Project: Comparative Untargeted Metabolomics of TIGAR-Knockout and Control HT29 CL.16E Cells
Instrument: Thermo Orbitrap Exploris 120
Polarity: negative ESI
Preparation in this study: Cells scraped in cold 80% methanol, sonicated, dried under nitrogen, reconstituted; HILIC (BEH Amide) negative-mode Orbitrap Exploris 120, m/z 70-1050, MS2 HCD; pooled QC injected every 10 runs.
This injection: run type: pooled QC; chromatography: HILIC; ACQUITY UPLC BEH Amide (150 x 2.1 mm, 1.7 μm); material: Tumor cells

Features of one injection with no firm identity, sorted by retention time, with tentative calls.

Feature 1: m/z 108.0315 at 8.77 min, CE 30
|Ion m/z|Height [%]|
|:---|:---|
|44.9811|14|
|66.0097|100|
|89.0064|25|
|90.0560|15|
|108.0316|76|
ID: C3H2N5-; most likely C3H3N5 as [M-H]-. No structure assigned. Confidence 0.89.

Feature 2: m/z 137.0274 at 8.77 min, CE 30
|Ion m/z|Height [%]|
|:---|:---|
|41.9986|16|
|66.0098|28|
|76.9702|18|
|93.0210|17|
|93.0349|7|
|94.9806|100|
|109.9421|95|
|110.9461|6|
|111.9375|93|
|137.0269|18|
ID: Likely inorganic or metal-containing ion. Confidence 0.80. The spectrum may be mixed.

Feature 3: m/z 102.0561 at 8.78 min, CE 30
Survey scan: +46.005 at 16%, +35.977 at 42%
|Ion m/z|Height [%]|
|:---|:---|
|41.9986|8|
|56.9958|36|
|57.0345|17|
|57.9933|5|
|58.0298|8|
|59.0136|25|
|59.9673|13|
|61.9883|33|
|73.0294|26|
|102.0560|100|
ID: Composition C4H8NO2-; not identified further.

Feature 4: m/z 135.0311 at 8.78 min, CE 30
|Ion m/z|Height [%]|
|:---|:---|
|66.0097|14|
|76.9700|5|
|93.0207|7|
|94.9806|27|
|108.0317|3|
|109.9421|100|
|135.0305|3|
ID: Best ion formula, uncertain: C5H3N4O-. Some main peaks are unassigned, so the spectrum may be mixed. The spectrum may be mixed.

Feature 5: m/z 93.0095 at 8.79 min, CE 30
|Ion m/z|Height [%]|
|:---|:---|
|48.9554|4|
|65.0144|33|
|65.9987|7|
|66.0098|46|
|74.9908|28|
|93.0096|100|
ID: C4HN2O-; most likely C4H2N2O as [M-H]-. No structure assigned. The spectrum may be mixed.

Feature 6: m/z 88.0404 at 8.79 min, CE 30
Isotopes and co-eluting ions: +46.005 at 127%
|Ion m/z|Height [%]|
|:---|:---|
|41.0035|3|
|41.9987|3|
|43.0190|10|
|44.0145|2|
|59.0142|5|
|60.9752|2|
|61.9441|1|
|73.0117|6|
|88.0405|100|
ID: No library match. No formula scored well. Neutral losses: CH3NO to 43.0190, C2H6O to 41.9987. Small ions: 59.0142 C2H3O2-, 43.0190 C2H3O-, 41.0035 C2HO-.

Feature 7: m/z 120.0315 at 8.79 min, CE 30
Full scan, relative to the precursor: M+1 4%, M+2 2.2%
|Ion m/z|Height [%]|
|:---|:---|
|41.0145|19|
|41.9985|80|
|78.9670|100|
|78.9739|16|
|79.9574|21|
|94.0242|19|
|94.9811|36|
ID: Composition C4H2N5-; not identified further. This scan alone may not settle the call. Some main peaks are unassigned, so the spectrum may be mixed.

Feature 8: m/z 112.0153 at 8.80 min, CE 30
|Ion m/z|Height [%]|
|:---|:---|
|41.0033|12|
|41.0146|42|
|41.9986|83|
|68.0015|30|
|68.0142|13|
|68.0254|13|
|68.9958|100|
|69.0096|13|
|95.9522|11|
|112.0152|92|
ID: C3H2N3O2-; most likely C3H3N3O2 as [M-H]-. No structure assigned. Confidence 0.87. The spectrum may be mixed.
Fragment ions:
  41.0033: C2HO- loss of CHN3O
  41.9986: CNO- loss of C2H2N2O
  68.0015: C2N2O-•
  69.0096: C2HN2O- loss of HNCO
  112.0152: C3H2N3O2- (precursor)
Candidates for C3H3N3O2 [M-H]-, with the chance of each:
  2-amino-1H-imidazole-4,5-dione, NC1=NC(=O)C(=O)N1 18%
  1H-1,3,5-triazine-2,4-dione, O=c1nc[nH]c(=O)[nH]1 10%
  2H-1,2,4-triazine-3,5-dione, O=c1cn[nH]c(=O)[nH]1 6%
  not listed 66%

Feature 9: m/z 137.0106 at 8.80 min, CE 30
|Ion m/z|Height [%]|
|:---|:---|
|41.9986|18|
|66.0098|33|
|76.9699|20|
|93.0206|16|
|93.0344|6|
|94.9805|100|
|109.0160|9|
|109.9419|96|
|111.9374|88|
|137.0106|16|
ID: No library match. No formula scored well. The spectrum may be mixed.

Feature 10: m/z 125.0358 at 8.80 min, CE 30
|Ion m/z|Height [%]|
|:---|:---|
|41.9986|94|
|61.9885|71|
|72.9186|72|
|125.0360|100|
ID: Best ion formula, uncertain: C5H5N2O2-. The spectrum may be mixed.

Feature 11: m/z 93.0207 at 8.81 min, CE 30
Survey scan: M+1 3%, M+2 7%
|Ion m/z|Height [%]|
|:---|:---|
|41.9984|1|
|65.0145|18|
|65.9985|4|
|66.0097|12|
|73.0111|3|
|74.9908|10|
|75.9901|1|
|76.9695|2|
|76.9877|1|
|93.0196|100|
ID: C3HN4-; most likely C3H2N4 as [M-H]-. No structure assigned.

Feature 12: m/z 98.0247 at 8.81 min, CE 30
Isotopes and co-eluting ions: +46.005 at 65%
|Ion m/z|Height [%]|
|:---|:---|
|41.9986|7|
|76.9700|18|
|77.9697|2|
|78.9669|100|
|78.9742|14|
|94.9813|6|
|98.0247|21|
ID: Best ion formula, uncertain: C4H4NO2-.

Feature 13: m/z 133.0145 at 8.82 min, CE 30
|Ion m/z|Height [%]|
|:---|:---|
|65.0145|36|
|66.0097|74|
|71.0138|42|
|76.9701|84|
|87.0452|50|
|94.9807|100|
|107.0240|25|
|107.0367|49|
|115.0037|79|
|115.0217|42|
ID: Composition C4H5O5-; not identified further. The spectrum may be mixed.

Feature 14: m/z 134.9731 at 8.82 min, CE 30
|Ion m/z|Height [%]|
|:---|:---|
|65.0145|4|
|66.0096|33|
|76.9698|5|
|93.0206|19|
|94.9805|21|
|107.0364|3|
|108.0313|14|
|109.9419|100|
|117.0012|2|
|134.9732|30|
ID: Likely inorganic or metal-containing ion. This scan alone may not settle the call. Confidence 0.78. The spectrum may be mixed.

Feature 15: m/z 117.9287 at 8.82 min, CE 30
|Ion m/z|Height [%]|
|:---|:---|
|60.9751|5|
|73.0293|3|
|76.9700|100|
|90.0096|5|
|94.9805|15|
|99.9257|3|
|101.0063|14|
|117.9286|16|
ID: Likely inorganic or metal-containing ion. Confidence 0.80. The spectrum may be mixed.

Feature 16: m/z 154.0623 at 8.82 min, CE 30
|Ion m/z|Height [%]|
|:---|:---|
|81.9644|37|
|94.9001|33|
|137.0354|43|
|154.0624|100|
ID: Composition C6H8N3O2-; not identified further.

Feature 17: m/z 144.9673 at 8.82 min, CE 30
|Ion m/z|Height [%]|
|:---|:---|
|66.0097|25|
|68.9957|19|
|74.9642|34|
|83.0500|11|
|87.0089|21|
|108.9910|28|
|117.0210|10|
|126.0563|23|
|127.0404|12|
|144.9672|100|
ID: C3HClF3O-; most likely C3H2ClF3O as [M-H]-. No structure assigned.

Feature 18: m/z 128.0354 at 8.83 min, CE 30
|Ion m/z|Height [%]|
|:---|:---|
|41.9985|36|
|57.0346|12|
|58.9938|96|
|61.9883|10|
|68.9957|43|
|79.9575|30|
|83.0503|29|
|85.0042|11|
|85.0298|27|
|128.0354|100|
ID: Composition C5H6NO3-; not identified further. The spectrum may be mixed.

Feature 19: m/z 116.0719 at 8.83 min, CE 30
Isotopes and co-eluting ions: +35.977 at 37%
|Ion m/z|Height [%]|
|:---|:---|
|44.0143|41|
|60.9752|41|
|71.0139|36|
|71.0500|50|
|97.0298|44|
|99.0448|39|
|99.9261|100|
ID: Composition C5H10NO2-; not identified further.

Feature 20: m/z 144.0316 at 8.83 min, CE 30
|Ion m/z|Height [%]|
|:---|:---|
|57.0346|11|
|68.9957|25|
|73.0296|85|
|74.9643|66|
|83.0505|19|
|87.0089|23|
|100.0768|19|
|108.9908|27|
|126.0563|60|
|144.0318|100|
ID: Best ion formula, uncertain: C6H2N5-. The call may need more than this one scan. Some main peaks are unassigned, so the spectrum may be mixed. The spectrum may be mixed.

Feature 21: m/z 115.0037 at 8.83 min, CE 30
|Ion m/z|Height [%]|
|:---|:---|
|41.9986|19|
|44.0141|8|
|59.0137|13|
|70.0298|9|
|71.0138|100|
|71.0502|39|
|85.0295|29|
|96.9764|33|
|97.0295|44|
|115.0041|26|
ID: Composition C4H3O4-; not identified further. The spectrum may be mixed.

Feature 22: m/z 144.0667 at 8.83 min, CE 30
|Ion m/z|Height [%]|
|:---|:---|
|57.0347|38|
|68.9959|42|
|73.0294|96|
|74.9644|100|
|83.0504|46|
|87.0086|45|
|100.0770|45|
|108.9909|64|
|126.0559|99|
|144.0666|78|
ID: C6H10NO3-; most likely C6H11NO3 as [M-H]-. No structure assigned. Confidence 0.89. The spectrum may be mixed.
Fragment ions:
  57.0347: C3H5O- loss of C3H5NO2
  73.0294: C3H5O2- loss of C3H5NO
  83.0504: C5H7O- loss of CH3NO2
  87.0086: C3H3O3- loss of C3H7N
  100.0770: C5H10NO- loss of CO2
  126.0559: C6H8NO2- loss of H2O
  144.0666: C6H10NO3- (precursor)
Candidates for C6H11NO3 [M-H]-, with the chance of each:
  Allysine, NC(CCCC=O)C(=O)O 15%
  3-amino-2-methyl-4-oxopentanoic acid, CC(=O)C(N)C(C)C(=O)O 8%
  5-oxo-norleucine, CC(=O)CCC(N)C(=O)O 6%
  5-amino-4-oxohexanoic acid, CC(N)C(=O)CCC(=O)O 3%
  not listed 68%

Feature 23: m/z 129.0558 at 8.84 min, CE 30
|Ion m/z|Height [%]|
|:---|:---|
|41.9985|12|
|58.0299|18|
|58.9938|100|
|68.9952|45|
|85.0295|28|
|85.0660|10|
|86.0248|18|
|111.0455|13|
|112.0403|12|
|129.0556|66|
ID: Composition C6H9O3-; not identified further. The spectrum may be mixed.

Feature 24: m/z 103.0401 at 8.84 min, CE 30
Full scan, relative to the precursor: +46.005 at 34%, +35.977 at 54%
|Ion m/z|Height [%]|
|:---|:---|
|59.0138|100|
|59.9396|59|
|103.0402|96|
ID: Composition C4H7O3-; not identified further. This scan alone may not settle the call. Confidence 0.98.
Fragment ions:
  59.0138: C2H3O2- loss of C2H4O
  103.0402: C4H7O3- (precursor)

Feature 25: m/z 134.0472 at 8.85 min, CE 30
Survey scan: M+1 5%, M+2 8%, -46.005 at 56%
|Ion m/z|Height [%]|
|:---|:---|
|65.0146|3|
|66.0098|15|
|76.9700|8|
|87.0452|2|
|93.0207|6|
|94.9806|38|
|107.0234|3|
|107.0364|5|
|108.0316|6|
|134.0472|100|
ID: Composition C5H4N5-; not identified further.

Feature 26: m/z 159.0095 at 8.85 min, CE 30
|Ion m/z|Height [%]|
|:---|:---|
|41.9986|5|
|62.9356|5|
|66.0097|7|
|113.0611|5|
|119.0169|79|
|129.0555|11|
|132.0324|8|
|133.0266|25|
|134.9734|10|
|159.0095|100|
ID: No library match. No formula scored well. The spectrum may be mixed.

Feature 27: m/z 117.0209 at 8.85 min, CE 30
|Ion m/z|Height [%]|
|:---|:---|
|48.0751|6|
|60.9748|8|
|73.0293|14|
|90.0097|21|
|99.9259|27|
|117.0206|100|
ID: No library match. No formula scored well. Neutral losses: HCN to 90.0097. Small ions: 73.0293 C3H5O2-. The spectrum may be mixed.

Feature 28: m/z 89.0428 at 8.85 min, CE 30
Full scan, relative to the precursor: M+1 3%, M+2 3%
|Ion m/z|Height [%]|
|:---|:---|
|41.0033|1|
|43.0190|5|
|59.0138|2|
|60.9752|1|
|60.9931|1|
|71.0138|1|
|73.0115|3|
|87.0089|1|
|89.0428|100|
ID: Best ion formula, uncertain: C4H9S-.

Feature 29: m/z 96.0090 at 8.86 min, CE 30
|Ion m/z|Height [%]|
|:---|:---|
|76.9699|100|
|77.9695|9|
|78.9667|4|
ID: Best ion formula, uncertain: C4H2NO2-. Some main peaks are unassigned, so the spectrum may be mixed. The spectrum may be mixed.

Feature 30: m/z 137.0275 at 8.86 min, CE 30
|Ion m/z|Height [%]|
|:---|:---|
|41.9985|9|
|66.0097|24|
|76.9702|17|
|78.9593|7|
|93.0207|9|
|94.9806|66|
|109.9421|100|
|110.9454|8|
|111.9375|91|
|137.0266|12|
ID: Likely inorganic or metal-containing ion. Confidence 0.80. The spectrum may be mixed.
